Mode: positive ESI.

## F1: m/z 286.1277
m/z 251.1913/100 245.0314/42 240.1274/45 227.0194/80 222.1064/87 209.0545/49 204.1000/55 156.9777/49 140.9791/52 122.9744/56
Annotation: No confident formula. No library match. Retention 785 s.

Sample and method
Source given for the study: vinegar
MS platform: Agilent 5977B,  TripleTOF5600
Sample metadata: material: commercial vinegar
Title: Comprehensive Metabolomic Comparison of Five Cereal Vinegars Using Non-Targeted and Chemical Isotope Labeling LC-MS Analysis
